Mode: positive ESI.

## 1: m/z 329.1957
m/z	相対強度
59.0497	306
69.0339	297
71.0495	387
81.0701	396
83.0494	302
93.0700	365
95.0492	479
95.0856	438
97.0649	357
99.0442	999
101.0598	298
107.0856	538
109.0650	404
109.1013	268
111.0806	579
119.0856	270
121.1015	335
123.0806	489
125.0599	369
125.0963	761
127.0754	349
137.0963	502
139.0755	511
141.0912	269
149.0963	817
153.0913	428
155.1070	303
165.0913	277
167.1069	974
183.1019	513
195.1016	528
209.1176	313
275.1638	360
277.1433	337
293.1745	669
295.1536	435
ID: C17H29O6+; most likely C17H28O6 as [M+H]+. No structure assigned. This ion alone may not settle the call. (p = 0.82). RT 142 s.
Assigned peaks: 59.0497 = C3H7O+; 69.0339 = C4H5O+; 71.0495 = C4H7O+; 81.0701 = C6H9+; 83.0494 = C5H7O+; 93.0700 = C7H9+; 95.0492 = C6H7O+; 95.0856 = C7H11+; 97.0649 = C6H9O+; 99.0442 = C5H7O2+; 101.0598 = C5H9O2+; 107.0856 = C8H11+; 109.0650 = C7H9O+; 109.1013 = C8H13+; 111.0806 = C7H11O+; 119.0856 = C9H11+; 125.0599 = C7H9O2+; 127.0754 = C7H11O2+; 137.0963 = C9H13O+; 139.0755 = C8H11O2+; 141.0912 = C8H13O2+; 149.0963 = C10H13O+; 153.0913 = C9H13O2+; 155.1070 = C9H15O2+; 165.0913 = C10H13O2+; 167.1069 = C10H15O2+; 183.1019 = C10H15O3+; 195.1016 = C11H15O3+; 209.1176 = C12H17O3+; 275.1638 = C17H23O3+ (3 H2O lost); 277.1433 = C16H21O4+ (CH8O2 lost); 293.1745 = C17H25O4+ (2 H2O lost); 295.1536 = C16H23O5+ (CH6O lost)

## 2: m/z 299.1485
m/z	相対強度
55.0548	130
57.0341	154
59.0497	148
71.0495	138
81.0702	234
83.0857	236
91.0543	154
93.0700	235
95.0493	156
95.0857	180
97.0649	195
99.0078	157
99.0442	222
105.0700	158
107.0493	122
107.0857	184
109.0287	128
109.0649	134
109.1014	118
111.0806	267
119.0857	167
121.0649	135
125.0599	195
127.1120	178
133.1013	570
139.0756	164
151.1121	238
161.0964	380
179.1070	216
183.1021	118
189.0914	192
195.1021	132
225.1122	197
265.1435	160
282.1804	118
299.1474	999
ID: Tentative composition C15H23O6+. A better scan would help confirm this. (p = 0.79). RT 142 s.
Assigned peaks: 55.0548 = C4H7+; 57.0341 = C3H5O+; 59.0497 = C3H7O+; 71.0495 = C4H7O+; 81.0702 = C6H9+; 83.0857 = C6H11+; 91.0543 = C7H7+; 93.0700 = C7H9+; 95.0493 = C6H7O+; 95.0857 = C7H11+; 97.0649 = C6H9O+; 99.0078 = C4H3O3+; 99.0442 = C5H7O2+; 105.0700 = C8H9+; 107.0493 = C7H7O+; 107.0857 = C8H11+; 109.0287 = C6H5O2+; 109.0649 = C7H9O+; 109.1014 = C8H13+; 111.0806 = C7H11O+; 119.0857 = C9H11+; 121.0649 = C8H9O+; 125.0599 = C7H9O2+; 127.1120 = C8H15O+; 133.1013 = C10H13+; 139.0756 = C8H11O2+; 151.1121 = C10H15O+; 161.0964 = C11H13O+; 179.1070 = C11H15O2+; 183.1021 = C10H15O3+; 189.0914 = C12H13O2+; 195.1021 = C11H15O3+; 225.1122 = C12H17O4+ (C3H6O2 lost); 299.1474 = precursor

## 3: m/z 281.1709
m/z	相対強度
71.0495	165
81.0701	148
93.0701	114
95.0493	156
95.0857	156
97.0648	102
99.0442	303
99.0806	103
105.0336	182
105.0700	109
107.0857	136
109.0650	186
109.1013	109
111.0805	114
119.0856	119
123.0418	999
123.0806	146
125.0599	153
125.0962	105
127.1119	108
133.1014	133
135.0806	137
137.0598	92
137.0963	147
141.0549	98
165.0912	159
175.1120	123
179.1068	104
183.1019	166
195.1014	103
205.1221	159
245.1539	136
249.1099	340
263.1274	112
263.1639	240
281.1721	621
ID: Low-mass fragments fit 127.1119 C8H15O+, 109.1013 C8H13+, 99.0806 C6H11O+, 95.0857 C7H11+, 81.0701 C6H9+, 71.0495 C4H7O+. Formula: undetermined. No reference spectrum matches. RT 143 s.

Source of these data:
Organism or sample type: Homo sapiens
Instrument: Q Exactive
Extract: ethanol-water (9:1)
Method: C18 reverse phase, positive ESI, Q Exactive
Time: day 1
Material: arm skin swab
Tags: SEED, untargeted metabolomics, fecal
